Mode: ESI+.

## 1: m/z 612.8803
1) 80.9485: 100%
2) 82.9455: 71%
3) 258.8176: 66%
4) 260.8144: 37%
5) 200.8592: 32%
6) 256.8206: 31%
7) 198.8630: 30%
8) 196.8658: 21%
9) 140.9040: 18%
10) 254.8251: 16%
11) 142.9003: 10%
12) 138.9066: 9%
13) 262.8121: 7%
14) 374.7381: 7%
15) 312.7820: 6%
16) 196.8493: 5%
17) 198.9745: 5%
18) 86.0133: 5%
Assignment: Reads as inorganic or metal-containing ion. RT 0.6 min.

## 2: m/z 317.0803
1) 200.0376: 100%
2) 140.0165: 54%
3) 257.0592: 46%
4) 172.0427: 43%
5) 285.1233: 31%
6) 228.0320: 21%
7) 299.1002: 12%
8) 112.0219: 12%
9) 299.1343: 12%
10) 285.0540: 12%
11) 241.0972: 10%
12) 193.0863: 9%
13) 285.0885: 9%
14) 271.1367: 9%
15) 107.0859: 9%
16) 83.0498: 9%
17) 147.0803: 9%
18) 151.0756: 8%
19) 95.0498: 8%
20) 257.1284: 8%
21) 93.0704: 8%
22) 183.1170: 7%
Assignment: Likely formula C12H16N2O6S ([M+H]+, ion C12H17N2O6S+). Class: Carboxylic acids and derivatives. RT 4.4 min.
Peak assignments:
m/z 83.0498 C5H7O+
m/z 93.0704 C7H9+
m/z 95.0498 C6H7O+
m/z 107.0859 C8H11+
m/z 112.0219 C5H6NS+
m/z 140.0165 C6H6NOS+
m/z 147.0803 C10H11O+
m/z 151.0756 C9H11O2+
m/z 172.0427 C7H10NO2S+
m/z 193.0863 C11H13O3+
m/z 200.0376 C8H10NO3S+
m/z 257.0592 C10H13N2O4S+ (C2H4O2 lost)
m/z 285.0540 C11H13N2O5S+ (CH4O lost)

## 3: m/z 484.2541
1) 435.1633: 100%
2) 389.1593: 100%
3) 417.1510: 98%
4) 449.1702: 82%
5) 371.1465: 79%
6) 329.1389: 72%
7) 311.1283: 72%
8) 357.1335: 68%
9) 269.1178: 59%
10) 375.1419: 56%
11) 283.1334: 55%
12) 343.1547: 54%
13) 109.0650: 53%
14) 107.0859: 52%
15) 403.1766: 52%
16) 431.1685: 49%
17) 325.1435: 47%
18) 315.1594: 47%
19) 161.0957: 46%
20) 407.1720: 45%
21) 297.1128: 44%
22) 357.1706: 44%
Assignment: The ion is C24H38NO9+. This scan alone may not settle the call. Some main peaks are unassigned, so the spectrum may be mixed. RT 7.3 min.

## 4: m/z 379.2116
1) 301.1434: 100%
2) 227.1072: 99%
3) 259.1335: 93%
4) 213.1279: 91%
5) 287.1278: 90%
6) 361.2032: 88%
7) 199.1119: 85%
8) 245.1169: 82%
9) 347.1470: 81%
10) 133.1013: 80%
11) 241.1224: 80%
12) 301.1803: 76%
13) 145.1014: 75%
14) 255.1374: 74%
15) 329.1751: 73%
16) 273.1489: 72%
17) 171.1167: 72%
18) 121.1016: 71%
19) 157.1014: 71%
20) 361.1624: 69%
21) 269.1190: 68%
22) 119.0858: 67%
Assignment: Likely formula C21H30O6 ([M+H]+, ion C21H31O6+). RT 8.8 min.
Peak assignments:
m/z 119.0858 C9H11+
m/z 121.1016 C9H13+
m/z 133.1013 C10H13+
m/z 145.1014 C11H13+
m/z 157.1014 C12H13+
m/z 171.1167 C13H15+
m/z 199.1119 C14H15O+
m/z 213.1279 C15H17O+
m/z 245.1169 C15H17O3+
m/z 259.1335 C16H19O3+
m/z 273.1489 C17H21O3+
m/z 301.1434 C18H21O4+ (C3H10O2 lost)
m/z 301.1803 C19H25O3+ (C2H6O3 lost)
m/z 329.1751 C20H25O4+ (CH6O2 lost)

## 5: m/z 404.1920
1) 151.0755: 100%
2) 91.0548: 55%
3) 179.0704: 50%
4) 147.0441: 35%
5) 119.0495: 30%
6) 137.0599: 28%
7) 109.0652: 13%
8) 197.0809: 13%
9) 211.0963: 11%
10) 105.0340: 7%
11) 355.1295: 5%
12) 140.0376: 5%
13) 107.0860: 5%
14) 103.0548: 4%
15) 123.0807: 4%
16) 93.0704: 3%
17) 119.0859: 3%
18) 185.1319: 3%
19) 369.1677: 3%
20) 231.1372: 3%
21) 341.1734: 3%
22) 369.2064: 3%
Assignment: Likely formula C18H26O9 ([M+NH4]+, ion C18H30NO9+). RT 8.9 min.
Peak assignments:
m/z 91.0548 C7H7+
m/z 105.0340 C7H5O+
m/z 107.0860 C8H11+
m/z 109.0652 C7H9O+
m/z 119.0495 C8H7O+
m/z 137.0599 C8H9O2+
m/z 147.0441 C9H7O2+
m/z 151.0755 C9H11O2+
m/z 179.0704 C10H11O3+
m/z 197.0809 C10H13O4+
m/z 211.0963 C11H15O4+

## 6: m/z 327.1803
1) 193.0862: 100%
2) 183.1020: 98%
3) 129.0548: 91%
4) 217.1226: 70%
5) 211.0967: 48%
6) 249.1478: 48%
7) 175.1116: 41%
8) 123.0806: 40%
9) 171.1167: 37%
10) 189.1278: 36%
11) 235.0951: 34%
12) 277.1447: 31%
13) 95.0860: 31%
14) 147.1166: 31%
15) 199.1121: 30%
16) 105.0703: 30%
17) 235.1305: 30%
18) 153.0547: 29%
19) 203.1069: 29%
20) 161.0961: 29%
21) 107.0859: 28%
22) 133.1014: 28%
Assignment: Mass differences fit C6H12O6 to 147.1166. Candidate ion formulas, none certain: C17H27O6+, score 0.53. If right, neutral C17H26O6, [M+H]+. If C17H27O6+: fragment formulas: 277.1447 C16H21O4+, 217.1226 C14H17O2+, 211.0967 C11H15O4+, 199.1121 C14H15O+, 193.0862 C11H13O3+, 189.1278 C13H17O+, 183.1020 C10H15O3+, 175.1116 C12H15O+, 171.1167 C13H15+, 161.0961 C11H13O+, 153.0547 C8H9O3+, 147.1166 C11H15+, 133.1014 C10H13+, 129.0548 C6H9O3+, 123.0806 C8H11O+, 107.0859 C8H11+, 105.0703 C8H9+, 95.0860 C7H11+. RT 9.2 min.

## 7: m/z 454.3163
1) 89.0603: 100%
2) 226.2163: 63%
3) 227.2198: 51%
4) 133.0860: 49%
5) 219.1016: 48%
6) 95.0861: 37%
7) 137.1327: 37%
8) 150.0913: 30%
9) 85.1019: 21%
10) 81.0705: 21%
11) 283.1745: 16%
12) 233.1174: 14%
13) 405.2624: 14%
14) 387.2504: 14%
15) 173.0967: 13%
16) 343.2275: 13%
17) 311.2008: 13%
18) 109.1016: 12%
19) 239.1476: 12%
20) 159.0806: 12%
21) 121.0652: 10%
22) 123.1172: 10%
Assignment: Ion formula probably C25H44NO6+. RT 11.2 min.
Peak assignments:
m/z 81.0705 C6H9+
m/z 85.1019 C6H13+
m/z 95.0861 C7H11+
m/z 109.1016 C8H13+
m/z 121.0652 C8H9O+
m/z 123.1172 C9H15+
m/z 137.1327 C10H17+
m/z 150.0913 C9H12NO+
m/z 159.0806 C11H11O+
m/z 173.0967 C12H13O+
m/z 219.1016 C13H15O3+
m/z 226.2163 C14H28NO+
m/z 233.1174 C14H17O3+
m/z 343.2275 C22H31O3+

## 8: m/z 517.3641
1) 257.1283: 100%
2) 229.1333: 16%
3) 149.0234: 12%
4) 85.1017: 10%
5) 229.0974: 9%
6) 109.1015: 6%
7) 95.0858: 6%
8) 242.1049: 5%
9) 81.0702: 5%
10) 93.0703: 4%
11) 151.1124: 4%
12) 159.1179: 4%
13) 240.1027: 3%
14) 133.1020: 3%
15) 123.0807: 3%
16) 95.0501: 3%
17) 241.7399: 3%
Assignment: Small ions: 109.1015 C8H13+, 95.0858 C7H11+, 85.1017 C6H13+. RT 11.3 min.

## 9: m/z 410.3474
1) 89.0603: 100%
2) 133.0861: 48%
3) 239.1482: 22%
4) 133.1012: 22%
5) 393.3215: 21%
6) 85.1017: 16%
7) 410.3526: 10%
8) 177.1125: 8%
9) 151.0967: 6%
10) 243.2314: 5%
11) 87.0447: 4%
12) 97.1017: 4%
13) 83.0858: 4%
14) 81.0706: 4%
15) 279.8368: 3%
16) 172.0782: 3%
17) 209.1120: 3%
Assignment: [M+NH4]+ of C21H44O6; a weak lead is 2-[2-[2-[2-(2-undecoxyethoxy)ethoxy]ethoxy]ethoxy]ethanol, CCCCCCCCCCCOCCOCCOCCOCCOCCO or something close to it. Class: Organooxygen compounds. RT 12.1 min.
Possible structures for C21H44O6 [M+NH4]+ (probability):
2-[2-[2-[2-(2-undecoxyethoxy)ethoxy]ethoxy]ethoxy]ethanol, CCCCCCCCCCCOCCOCCOCCOCCOCCO: 65%
CC(C)CCCCCCCCOCCOCCOCCOCCOCCO: 5%
none of these: 30%
Peak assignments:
m/z 85.1017 C6H13+
m/z 133.1012 C10H13+
m/z 151.0967 C6H15O4+
m/z 393.3215 C21H45O6+ (NH3 lost)
m/z 410.3526 C21H48NO6+ precursor

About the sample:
Source given for the study: environmental samples
MS platform: Q Exactive
Preparation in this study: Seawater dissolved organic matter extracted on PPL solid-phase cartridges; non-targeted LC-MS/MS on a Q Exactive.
Extract: PPL solid-phase extraction
Material: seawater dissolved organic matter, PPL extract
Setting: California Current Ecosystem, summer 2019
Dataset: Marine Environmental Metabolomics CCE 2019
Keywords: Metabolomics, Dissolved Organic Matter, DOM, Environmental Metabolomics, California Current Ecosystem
